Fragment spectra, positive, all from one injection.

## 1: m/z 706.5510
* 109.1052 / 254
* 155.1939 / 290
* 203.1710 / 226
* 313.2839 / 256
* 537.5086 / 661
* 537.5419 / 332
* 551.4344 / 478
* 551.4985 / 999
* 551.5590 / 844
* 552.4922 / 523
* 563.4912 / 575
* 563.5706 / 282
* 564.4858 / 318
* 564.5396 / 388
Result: No annotation. Observed at 561 s.

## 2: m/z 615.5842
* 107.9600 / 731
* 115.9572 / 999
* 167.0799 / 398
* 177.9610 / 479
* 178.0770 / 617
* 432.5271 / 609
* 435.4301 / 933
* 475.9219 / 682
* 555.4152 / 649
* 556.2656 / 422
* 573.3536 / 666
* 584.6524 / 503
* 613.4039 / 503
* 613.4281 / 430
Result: Ion formula probably C38H76N2NaO2+. This ion alone may not settle the call. Observed at 575 s.

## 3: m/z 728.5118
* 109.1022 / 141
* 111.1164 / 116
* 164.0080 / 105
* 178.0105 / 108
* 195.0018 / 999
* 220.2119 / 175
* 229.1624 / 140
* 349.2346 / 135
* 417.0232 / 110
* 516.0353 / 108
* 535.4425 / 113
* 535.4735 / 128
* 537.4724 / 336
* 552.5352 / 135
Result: By mass alone: 111.1164 C8H15+, 109.1022 C8H13+. Observed at 593 s.

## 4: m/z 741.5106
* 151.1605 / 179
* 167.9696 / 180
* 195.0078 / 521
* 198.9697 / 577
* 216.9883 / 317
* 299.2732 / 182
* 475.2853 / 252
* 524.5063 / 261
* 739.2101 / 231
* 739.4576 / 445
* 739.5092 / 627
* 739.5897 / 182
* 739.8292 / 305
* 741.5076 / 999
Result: Not annotated. Observed at 604 s.

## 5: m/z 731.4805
* 116.0657 / 68
* 178.0243 / 71
* 192.1396 / 75
* 195.0036 / 999
* 196.0060 / 136
* 320.3022 / 68
* 537.4912 / 209 = C34H65O4+
* 538.4978 / 93
* 551.5030 / 82
* 552.5009 / 73
* 559.4716 / 106
* 560.4714 / 84
* 702.5826 / 79
* 731.4806 / 175 = C37H73NaO10P+ precursor
Result: Ion formula probably C37H73NaO10P+. Observed at 619 s.

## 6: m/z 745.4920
* 101.0696 / 123
* 132.9912 / 79
* 174.0412 / 89
* 195.0040 / 999
* 257.0887 / 89
* 298.9844 / 128
* 359.9131 / 83
* 391.2688 / 79 = C20H39O7+
* 455.0392 / 81
* 551.5016 / 210
* 578.2407 / 80
* 593.3528 / 101
* 678.3917 / 85
* 715.5812 / 83
Result: Ion formula probably C38H75NaO10P+. Observed at 619 s.

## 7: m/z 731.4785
* 99.1211 / 131
* 195.0024 / 999 = C3H9NaO6P+
* 195.9705 / 84
* 196.0178 / 97
* 301.2178 / 80 = C20H29O2+
* 537.4858 / 177
* 537.5624 / 89
* 538.4993 / 151
* 573.4873 / 114 = C35H66NaO4+
* 672.4233 / 84
* 701.5887 / 160
* 702.5994 / 106
* 707.1690 / 124
* 731.4740 / 119
Result: Ion formula probably C37H73NaO10P+. Observed at 653 s.

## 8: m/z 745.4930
* 138.1357 / 145
* 195.0027 / 999 = C3H9NaO6P+
* 207.0002 / 148
* 236.9739 / 127
* 320.1125 / 133
* 349.2352 / 150
* 376.2390 / 105
* 392.3448 / 110
* 403.0649 / 110
* 405.1555 / 133
* 447.2516 / 184
* 551.4940 / 309
* 603.5262 / 124
* 743.5330 / 140
Result: Ion formula probably C38H75NaO10P+. Observed at 724 s.

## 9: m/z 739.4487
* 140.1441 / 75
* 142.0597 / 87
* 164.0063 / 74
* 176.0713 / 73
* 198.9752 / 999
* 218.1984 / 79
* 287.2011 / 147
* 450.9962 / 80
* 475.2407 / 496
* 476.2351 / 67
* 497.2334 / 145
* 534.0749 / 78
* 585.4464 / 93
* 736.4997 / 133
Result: By mass alone: 142.0597 C5H8N3O2+, 140.1441 C9H18N+. Observed at 725 s.

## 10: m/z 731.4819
* 167.9899 / 45
* 178.0260 / 42
* 195.0051 / 999
* 197.1479 / 38
* 224.0194 / 48
* 327.2882 / 39
* 424.9578 / 38
* 508.2729 / 40
* 537.4796 / 140
* 559.4718 / 86
* 573.4894 / 56 = C35H66NaO4+
* 574.4808 / 45
* 671.4417 / 44
* 731.4914 / 103 = C37H73NaO10P+ precursor
Result: C37H73NaO10P+; most likely C37H73O10P as [M+Na]+. No structure assigned. (p = 0.74). Observed at 725 s.

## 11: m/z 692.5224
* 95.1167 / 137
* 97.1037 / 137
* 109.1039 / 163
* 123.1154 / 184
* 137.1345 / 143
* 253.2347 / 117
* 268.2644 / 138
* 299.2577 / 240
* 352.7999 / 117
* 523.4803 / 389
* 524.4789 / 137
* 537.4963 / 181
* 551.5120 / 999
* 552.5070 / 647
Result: Composition C37H75NO8P+; not identified further. Observed at 731 s.

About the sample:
Instrument: maXis
Study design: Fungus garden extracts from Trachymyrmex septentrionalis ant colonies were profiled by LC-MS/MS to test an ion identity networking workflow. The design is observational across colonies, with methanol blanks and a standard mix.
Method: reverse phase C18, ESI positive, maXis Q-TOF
Run type: blank
Project: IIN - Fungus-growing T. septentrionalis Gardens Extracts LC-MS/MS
